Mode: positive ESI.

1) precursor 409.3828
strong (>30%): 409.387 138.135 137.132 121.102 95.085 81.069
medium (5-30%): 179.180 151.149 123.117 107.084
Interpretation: Fragments with one fitting formula: 137.132 C10H17+, 123.117 C9H15+, 95.085 C7H11+, 81.069 C6H9+. RT 1229 s.

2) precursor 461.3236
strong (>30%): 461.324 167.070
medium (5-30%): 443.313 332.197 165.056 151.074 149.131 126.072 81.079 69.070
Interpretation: Ion formula probably C28H45O5+. (p = 0.85). RT 1232 s.
Peak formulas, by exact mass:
  m/z 69.070 C5H9+
  m/z 149.131 C11H17+
  m/z 151.074 C9H11O2+
  m/z 167.070 C9H11O3+
  m/z 443.313 C28H43O4+ (loss of H2O)
  m/z 461.324 C28H45O5+ (precursor)

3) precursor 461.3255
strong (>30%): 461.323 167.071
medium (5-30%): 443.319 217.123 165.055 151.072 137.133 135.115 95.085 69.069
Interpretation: Ion formula probably C28H45O5+. This scan alone may not settle the call. (p = 0.90). RT 1233 s.
Peak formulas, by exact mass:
  m/z 69.069 C5H9+
  m/z 95.085 C7H11+
  m/z 137.133 C10H17+
  m/z 167.071 C9H11O3+
  m/z 217.123 C14H17O2+
  m/z 461.323 C28H45O5+ (precursor)

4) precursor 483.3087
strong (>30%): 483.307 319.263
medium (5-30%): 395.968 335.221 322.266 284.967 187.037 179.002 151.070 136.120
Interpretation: Ion formula probably C28H44NaO5+. This ion alone may not settle the call. (p = 0.87). RT 1235 s.
Peak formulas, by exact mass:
  m/z 319.263 C21H35O2+ (loss of C7H9NaO3)
  m/z 322.266 C24H34+•
  m/z 335.221 C20H31O4+ (loss of C8H13NaO)
  m/z 483.307 C28H44NaO5+ (precursor)

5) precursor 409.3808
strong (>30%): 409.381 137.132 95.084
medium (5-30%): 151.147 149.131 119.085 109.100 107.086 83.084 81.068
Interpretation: Composition C30H49+; not identified further. This scan alone may not settle the call. (p = 0.96). RT 1240 s.
Peak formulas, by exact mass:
  m/z 95.084 C7H11+
  m/z 107.086 C8H11+
  m/z 109.100 C8H13+
  m/z 119.085 C9H11+
  m/z 137.132 C10H17+
  m/z 149.131 C11H17+
  m/z 151.147 C11H19+
  m/z 409.381 C30H49+ (precursor)

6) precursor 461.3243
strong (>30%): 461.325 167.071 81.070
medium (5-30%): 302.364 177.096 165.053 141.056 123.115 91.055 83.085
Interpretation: Ion formula probably C28H45O5+. RT 1246 s.

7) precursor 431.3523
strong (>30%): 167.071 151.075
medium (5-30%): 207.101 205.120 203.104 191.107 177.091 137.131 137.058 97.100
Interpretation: Composition C28H47O3+; not identified further. This scan alone may not settle the call. (p = 0.95). RT 1254 s.
Peak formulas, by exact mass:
  m/z 137.131 C10H17+
  m/z 151.075 C9H11O2+
  m/z 177.091 C11H13O2+
  m/z 191.107 C12H15O2+
  m/z 207.101 C12H15O3+

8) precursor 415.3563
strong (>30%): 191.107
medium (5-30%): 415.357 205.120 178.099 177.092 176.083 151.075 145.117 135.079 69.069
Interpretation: Ion formula probably C28H47O2+. This scan alone may not settle the call. (p = 0.76). RT 1254 s.
Candidates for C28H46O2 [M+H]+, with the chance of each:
  dehydro-gamma-tocopherol, Cc1c(O)cc2c(c1C)OC(C)(CCCC(C)CCCC(C)CCCC(C)C)C=C2, p=0.15
  CC(=CCC1=CC(=O)C(C)=C(C)C1=O)CCCC(C)CCCC(C)CCCC(C)C, p=0.04
  CC(C)=CCCC(C)CCCC(C)CCCC1(C)CCc2cc(O)c(C)c(C)c2O1, p=0.04
  not listed, p=0.77
Peak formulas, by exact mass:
  m/z 69.069 C5H9+
  m/z 151.075 C9H11O2+
  m/z 176.083 C11H12O2+•
  m/z 178.099 C11H14O2+•
  m/z 191.107 C12H15O2+
  m/z 415.357 C28H47O2+ (precursor)

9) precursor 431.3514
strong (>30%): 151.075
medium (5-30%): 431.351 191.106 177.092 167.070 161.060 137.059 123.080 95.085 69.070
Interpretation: Ion formula probably C28H47O3+. This scan alone may not settle the call. (p = 0.89). RT 1254 s.
Peak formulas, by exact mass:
  m/z 69.070 C5H9+
  m/z 95.085 C7H11+
  m/z 123.080 C8H11O+
  m/z 137.059 C8H9O2+
  m/z 151.075 C9H11O2+
  m/z 161.060 C10H9O2+
  m/z 167.070 C9H11O3+
  m/z 191.106 C12H15O2+
  m/z 431.351 C28H47O3+ (precursor)

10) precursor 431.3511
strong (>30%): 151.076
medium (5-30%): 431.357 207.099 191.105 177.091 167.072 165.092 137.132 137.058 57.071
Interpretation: Ion formula probably C28H47O3+. (p = 0.67). RT 1260 s.
Peak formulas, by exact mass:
  m/z 137.132 C10H17+
  m/z 151.076 C9H11O2+
  m/z 177.091 C11H13O2+

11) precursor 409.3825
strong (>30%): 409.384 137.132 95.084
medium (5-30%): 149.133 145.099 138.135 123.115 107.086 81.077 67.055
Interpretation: Composition C30H49+; not identified further. This scan alone may not settle the call. RT 1264 s.

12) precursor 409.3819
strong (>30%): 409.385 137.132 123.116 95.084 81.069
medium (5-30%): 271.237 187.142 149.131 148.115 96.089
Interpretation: Ion formula probably C30H49+. RT 1264 s.

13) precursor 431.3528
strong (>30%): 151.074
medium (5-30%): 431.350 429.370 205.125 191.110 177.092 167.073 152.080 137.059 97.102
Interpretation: Fragments with one fitting formula: 97.102 C7H13+. Ranked ion formulas (unconfirmed): C25H51O3S+ (score 0.11, explains 62%). RT 1267 s.

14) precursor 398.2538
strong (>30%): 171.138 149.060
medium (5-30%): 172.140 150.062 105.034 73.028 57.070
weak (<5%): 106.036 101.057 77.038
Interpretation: Fragments with one fitting formula: 171.138 C10H19O2+, 73.028 C3H5O2+, 57.070 C4H9+. Ranked ion formulas (unconfirmed): C21H36NO6+ (score 0.11, explains 48%). RT 1268 s.

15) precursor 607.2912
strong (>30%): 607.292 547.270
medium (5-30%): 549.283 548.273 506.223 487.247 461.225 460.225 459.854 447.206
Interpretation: Ion formula probably C36H39N4O5+. This scan alone may not settle the call. (p = 0.77). RT 1271 s.
Peak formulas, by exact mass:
  m/z 447.206 C30H27N2O2+ (loss of C6H12N2O3)
  m/z 460.225 C32H30NO2+ (loss of C4H9N3O3)
  m/z 506.223 C35H28N3O+ (loss of CH11NO4)
  m/z 547.270 C34H35N4O3+ (loss of C2H4O2)
  m/z 549.283 C34H37N4O3+ (loss of C2H2O2)
  m/z 607.292 C36H39N4O5+ (precursor)

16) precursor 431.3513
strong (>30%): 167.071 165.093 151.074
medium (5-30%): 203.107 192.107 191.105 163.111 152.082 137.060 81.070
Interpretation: Ion formula probably C28H47O3+. (p = 0.59). RT 1272 s.
Peak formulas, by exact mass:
  m/z 81.070 C6H9+
  m/z 137.060 C8H9O2+
  m/z 151.074 C9H11O2+
  m/z 152.082 C9H12O2+•
  m/z 163.111 C11H15O+
  m/z 203.107 C13H15O2+

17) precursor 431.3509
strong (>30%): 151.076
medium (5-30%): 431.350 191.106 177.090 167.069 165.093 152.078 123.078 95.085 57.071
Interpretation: Composition C28H47O3+; not identified further. This scan alone may not settle the call. (p = 0.96). RT 1277 s.
Peak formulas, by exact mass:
  m/z 57.071 C4H9+
  m/z 95.085 C7H11+
  m/z 151.076 C9H11O2+
  m/z 167.069 C9H11O3+
  m/z 191.106 C12H15O2+
  m/z 431.350 C28H47O3+ (precursor)

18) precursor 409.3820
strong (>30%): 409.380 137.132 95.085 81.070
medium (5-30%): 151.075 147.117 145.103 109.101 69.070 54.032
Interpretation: Ion formula probably C30H49+. (p = 0.86). RT 1277 s.
Candidates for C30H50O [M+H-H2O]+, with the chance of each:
  3-Epilupeol, C=C(C)C1CCC2(C)CCC3(C)C(CCC4C5(C)CCC(O)C(C)(C)C5CCC43C)C12, p=0.26
  not listed, p=0.74
Peak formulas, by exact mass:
  m/z 69.070 C5H9+
  m/z 81.070 C6H9+
  m/z 95.085 C7H11+
  m/z 109.101 C8H13+
  m/z 137.132 C10H17+
  m/z 147.117 C11H15+
  m/z 409.380 C30H49+ (precursor)

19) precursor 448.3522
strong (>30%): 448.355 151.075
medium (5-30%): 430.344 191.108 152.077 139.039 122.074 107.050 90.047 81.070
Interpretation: Mass differences fit H2O to 430.344. Ranked ion formulas (unconfirmed): C26H46N3O3+ (score 0.65, explains 42%); C24H51NO4P+ (score 0.33, explains 37%). Top candidate: [M+H]+ of C26H45N3O3. Assuming C26H46N3O3+: peaks explained: 430.344 C26H44N3O2+, 151.075 C9H11O2+, 139.039 C7H7O3+, 81.070 C6H9+. RT 1277 s.

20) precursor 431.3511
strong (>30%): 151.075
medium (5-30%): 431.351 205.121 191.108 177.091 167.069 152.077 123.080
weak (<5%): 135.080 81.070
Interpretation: Ion formula probably C28H47O3+. Class: Prenol lipids. (p = 0.82). RT 1280 s.
Candidates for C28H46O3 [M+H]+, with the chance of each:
  Cc1c(O)cc2c(c1C)OC(C)(CCCC(C)CCCC(C)CCCC(C)C=O)CC2 (in silico), p=0.13
  Cc1c(O)cc2c(c1C)OC(C)(CCCC(C)CCCC(C)CCC1OC1(C)C)CC2 (in silico), p=0.04
  not listed, p=0.83
Peak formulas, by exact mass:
  m/z 123.080 C8H11O+
  m/z 135.080 C9H11O+
  m/z 151.075 C9H11O2+
  m/z 167.069 C9H11O3+
  m/z 177.091 C11H13O2+
  m/z 205.121 C13H17O2+
  m/z 431.351 C28H47O3+ (precursor)

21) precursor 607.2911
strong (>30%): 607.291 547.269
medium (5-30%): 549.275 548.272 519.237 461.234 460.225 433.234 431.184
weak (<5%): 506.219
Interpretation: Ion formula probably C36H39N4O5+. This scan alone may not settle the call. (p = 0.84). RT 1284 s.
Peak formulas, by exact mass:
  m/z 460.225 C32H30NO2+ (loss of C4H9N3O3)
  m/z 461.234 C30H29N4O+ (loss of C6H10O4)
  m/z 519.237 C32H31N4O3+ (loss of C4H8O2)
  m/z 547.269 C34H35N4O3+ (loss of C2H4O2)
  m/z 607.291 C36H39N4O5+ (precursor)

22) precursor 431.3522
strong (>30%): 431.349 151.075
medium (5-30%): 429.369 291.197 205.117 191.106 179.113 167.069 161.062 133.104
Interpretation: Ion formula probably C28H47O3+. This scan alone may not settle the call. (p = 0.85). RT 1286 s.
Peak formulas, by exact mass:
  m/z 151.075 C9H11O2+
  m/z 167.069 C9H11O3+
  m/z 191.106 C12H15O2+
  m/z 431.349 C28H47O3+ (precursor)

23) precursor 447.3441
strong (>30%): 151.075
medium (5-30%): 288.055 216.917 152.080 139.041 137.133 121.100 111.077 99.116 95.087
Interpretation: Ion formula probably C28H47O4+. (p = 0.57). RT 1308 s.
Candidates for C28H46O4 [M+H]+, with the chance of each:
  13'-Carboxy-gamma-tocopherol, Cc1c(O)cc2c(c1C)OC(C)(CCCC(C)CCCC(C)CCCC(C)C(=O)O)CC2, p=0.20
  not listed, p=0.80
Peak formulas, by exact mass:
  m/z 99.116 C7H15+
  m/z 137.133 C10H17+
  m/z 151.075 C9H11O2+

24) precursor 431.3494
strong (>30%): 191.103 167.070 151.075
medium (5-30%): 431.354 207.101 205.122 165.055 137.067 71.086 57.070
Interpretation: Ion formula probably C28H47O3+. (p = 0.81). RT 1317 s.
Peak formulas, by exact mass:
  m/z 57.070 C4H9+
  m/z 71.086 C5H11+
  m/z 151.075 C9H11O2+
  m/z 165.055 C9H9O3+
  m/z 167.070 C9H11O3+
  m/z 205.122 C13H17O2+
  m/z 207.101 C12H15O3+
  m/z 431.354 C28H47O3+ (precursor)

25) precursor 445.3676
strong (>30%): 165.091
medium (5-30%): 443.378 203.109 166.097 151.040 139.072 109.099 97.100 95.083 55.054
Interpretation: Ion C29H49O3+, likely [M+H]+ of C29H48O3; structure open. Class: Prenol lipids. This scan alone may not settle the call. (p = 0.85). RT 1342 s.
Candidates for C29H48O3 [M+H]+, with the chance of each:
  Cc1c(C)c2c(c(C)c1O)CCC(C)(CCCC(C)CCCC(C)CCCC(C)C=O)O2 (in silico), p=0.08
  Cc1c(C)c2c(c(C)c1O)CCC(C)(CCCC(C)CCCC(C)CCCC1(C)CO1)O2 (in silico), p=0.04
  Cc1c(C)c2c(c(C)c1O)CC(=O)C(C)(CCCC(C)CCCC(C)CCCC(C)C)O2, p=0.03
  not listed, p=0.85
Peak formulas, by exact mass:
  m/z 55.054 C4H7+
  m/z 97.100 C7H13+
  m/z 165.091 C10H13O2+

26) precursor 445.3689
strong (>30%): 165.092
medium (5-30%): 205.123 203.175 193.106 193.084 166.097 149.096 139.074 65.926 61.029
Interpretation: Fragments with one fitting formula: 149.096 C10H13O+. RT 1342 s.

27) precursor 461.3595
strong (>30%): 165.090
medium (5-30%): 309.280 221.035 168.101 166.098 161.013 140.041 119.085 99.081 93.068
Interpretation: Tentatively 13'-carboxy-alpha-tocopherol, Cc1c(C)c2c(c(C)c1O)CCC(C)(CCCC(C)CCCC(C)CCCC(C)C(=O)O)O2 or a related isomer (C29H48O4, [M+H]+). (p = 0.57). RT 1343 s.
Candidates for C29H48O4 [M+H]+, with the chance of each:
  13'-carboxy-alpha-tocopherol, Cc1c(C)c2c(c(C)c1O)CCC(C)(CCCC(C)CCCC(C)CCCC(C)C(=O)O)O2, p=0.57
  not listed, p=0.43
Peak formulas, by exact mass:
  m/z 99.081 C6H11O+
  m/z 119.085 C9H11+
  m/z 165.090 C10H13O2+
  m/z 166.098 C10H14O2+•

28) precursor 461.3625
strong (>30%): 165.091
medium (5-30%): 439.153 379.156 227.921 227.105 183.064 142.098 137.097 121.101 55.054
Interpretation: Ion formula probably C29H49O4+. This scan alone may not settle the call. (p = 0.67). RT 1345 s.
Candidates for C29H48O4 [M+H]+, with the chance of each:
  13'-carboxy-alpha-tocopherol, Cc1c(C)c2c(c(C)c1O)CCC(C)(CCCC(C)CCCC(C)CCCC(C)C(=O)O)O2, p=0.24
  not listed, p=0.76
Peak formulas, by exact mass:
  m/z 55.054 C4H7+
  m/z 121.101 C9H13+
  m/z 165.091 C10H13O2+
  m/z 183.064 C9H11O4+

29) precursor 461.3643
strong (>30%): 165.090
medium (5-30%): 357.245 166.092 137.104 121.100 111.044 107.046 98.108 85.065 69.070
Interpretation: Fragments with one fitting formula: 85.065 C5H9O+, 69.070 C5H9+. RT 1346 s.

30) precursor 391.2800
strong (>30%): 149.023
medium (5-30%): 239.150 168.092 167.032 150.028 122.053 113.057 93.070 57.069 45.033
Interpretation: Ion formula probably C22H40NaO4+. RT 1356 s.

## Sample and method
Organism or sample type: Nepenthes x ventrata
Acquired on: Bruker Daltonics maXis series
Preparation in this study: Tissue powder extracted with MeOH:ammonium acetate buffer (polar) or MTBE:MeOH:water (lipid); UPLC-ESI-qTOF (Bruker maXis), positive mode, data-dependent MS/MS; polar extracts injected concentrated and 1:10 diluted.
Treatment: fed Drosophila melanogaster
Method: concentrated injection, positive mode
Extract: polar (methanol buffer)
Material: leaf blade
Time: 72 h
Title: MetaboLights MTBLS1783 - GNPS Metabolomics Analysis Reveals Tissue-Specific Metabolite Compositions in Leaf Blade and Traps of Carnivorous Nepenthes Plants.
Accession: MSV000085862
